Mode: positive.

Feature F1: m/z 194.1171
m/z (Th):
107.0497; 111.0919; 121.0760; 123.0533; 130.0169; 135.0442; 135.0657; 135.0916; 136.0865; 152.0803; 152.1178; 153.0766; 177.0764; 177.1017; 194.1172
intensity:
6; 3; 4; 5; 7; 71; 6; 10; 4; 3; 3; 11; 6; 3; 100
Best ion formula, uncertain: C11H16NO2+. (p = 0.86). tR 14.1 min.
Peak assignments: 194.1172: C11H16NO2+ (precursor) | 135.0442: C8H7O2+ loss of C3H9N | 107.0497: C7H7O+ loss of C4H9NO
Possible structures for C11H16NO2 [M]+ (probability): (4-carboxyphenyl)methyl-trimethylazanium, C[N+](C)(C)Cc1ccc(C(=O)O)cc1 0.26 | not listed 0.74

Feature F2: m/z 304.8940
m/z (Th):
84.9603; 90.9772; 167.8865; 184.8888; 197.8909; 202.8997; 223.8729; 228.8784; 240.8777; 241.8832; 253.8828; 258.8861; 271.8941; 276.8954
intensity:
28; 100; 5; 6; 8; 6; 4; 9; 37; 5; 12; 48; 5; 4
Reads as inorganic or metal-containing ion. (p = 0.80). tR 14.1 min.

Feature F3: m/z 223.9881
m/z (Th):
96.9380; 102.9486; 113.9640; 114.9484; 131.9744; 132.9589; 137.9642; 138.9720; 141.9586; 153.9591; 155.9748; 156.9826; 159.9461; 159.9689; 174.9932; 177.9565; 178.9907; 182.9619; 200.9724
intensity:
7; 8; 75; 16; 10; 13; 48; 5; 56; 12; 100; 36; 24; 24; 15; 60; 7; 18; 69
Reads as inorganic or metal-containing ion. (p = 0.80). tR 14.1 min.

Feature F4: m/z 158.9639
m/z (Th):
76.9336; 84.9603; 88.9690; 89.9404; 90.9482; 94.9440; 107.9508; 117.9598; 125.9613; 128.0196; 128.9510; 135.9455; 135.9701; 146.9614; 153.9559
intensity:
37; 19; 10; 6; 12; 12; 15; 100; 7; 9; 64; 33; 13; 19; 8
Reads as inorganic or metal-containing ion. (p = 0.80). tR 14.1 min.

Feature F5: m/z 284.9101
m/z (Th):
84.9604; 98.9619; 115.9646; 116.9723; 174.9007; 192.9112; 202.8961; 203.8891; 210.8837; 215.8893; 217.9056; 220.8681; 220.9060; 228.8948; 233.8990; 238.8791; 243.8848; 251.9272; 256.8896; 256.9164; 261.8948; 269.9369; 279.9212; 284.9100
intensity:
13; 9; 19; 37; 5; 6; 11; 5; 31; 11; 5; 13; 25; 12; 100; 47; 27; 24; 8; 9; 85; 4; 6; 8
Reads as inorganic or metal-containing ion. (p = 0.80). tR 14.1 min.

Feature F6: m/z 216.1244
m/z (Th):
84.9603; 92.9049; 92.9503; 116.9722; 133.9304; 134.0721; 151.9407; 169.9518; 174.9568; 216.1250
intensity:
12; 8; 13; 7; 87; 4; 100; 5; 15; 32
Composition C11H14N5+; not identified further. A better scan would help confirm this. Much of the strong signal is not assigned to this ion. tR 14.1 min.

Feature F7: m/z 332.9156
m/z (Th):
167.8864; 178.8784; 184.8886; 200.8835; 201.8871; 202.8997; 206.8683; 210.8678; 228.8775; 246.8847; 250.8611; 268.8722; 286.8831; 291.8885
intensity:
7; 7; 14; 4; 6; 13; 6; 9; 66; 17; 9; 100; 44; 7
Reads as inorganic or metal-containing ion. (p = 0.80). tR 14.1 min.

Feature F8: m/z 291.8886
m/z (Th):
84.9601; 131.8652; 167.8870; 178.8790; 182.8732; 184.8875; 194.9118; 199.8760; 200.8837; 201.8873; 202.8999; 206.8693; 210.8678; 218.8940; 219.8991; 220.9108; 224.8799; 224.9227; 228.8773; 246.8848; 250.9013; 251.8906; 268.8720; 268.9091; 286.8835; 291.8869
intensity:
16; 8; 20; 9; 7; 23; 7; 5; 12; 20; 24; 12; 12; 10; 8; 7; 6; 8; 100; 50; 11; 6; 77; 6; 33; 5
Reads as inorganic or metal-containing ion. (p = 0.80). tR 14.1 min.

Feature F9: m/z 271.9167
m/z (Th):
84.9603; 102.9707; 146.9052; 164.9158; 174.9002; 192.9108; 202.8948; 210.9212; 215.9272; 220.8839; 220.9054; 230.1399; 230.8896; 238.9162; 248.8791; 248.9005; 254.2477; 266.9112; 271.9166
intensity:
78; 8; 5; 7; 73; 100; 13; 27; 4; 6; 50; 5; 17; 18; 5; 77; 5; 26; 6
Reads as inorganic or metal-containing ion. (p = 0.80). tR 14.1 min.

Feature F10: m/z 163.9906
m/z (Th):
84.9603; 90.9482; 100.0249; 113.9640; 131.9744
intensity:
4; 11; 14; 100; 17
Likely iron adduct ion: FeC5H6N3+. (p = 0.90). tR 14.1 min.

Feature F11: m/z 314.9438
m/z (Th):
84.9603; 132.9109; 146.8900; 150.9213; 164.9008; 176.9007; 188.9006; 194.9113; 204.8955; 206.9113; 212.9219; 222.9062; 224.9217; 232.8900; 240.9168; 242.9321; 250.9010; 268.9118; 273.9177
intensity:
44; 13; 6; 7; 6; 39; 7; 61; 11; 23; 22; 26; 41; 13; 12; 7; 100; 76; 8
Reads as inorganic or metal-containing ion. (p = 0.80). tR 14.1 min.

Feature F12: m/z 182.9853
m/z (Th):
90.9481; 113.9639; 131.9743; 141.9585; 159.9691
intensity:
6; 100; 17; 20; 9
Reads as inorganic or metal-containing ion. (p = 0.80). tR 14.1 min.

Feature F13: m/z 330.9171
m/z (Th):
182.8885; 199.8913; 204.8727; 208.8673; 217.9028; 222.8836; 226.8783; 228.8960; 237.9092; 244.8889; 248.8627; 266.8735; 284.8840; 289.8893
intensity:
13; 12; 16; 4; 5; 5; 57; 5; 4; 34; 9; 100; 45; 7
Reads as inorganic or metal-containing ion. (p = 0.80). tR 14.1 min.

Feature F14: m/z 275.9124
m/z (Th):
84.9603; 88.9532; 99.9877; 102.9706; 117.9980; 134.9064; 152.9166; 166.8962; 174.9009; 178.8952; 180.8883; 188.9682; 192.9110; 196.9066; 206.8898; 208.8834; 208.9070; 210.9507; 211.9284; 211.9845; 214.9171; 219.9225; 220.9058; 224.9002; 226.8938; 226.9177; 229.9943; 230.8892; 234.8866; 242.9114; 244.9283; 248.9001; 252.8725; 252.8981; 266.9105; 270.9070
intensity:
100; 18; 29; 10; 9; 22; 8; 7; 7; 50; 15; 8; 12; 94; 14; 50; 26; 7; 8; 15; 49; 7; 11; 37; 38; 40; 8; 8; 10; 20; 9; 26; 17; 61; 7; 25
Reads as inorganic or metal-containing ion. (p = 0.80). tR 14.1 min.

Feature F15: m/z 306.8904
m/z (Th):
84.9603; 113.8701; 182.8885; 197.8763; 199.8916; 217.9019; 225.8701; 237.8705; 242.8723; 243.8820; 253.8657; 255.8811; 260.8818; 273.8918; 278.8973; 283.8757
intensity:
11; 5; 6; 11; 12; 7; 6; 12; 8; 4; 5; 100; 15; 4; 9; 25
Reads as inorganic or metal-containing ion. (p = 0.80). tR 14.1 min.

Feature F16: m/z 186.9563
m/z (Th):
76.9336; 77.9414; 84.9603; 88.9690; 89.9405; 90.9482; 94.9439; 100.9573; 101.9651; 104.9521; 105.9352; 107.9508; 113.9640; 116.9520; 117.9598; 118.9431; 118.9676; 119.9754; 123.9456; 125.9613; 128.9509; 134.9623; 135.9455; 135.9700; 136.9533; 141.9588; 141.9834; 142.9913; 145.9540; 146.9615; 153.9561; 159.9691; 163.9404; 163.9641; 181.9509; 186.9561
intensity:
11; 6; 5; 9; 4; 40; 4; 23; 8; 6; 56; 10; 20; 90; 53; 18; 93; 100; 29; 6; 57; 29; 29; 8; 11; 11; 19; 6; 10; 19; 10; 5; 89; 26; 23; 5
Reads as inorganic or metal-containing ion. (p = 0.80). tR 14.1 min.

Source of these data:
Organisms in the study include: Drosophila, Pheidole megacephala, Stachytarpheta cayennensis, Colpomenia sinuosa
Mass spectrometer: Q Exactive
Sample metadata: extract: methanol-water (7:3); method: C18 reverse phase, positive mode, Q Exactive; latitude and longitude as deposited: 21.64 N, 158.06 W
Dataset: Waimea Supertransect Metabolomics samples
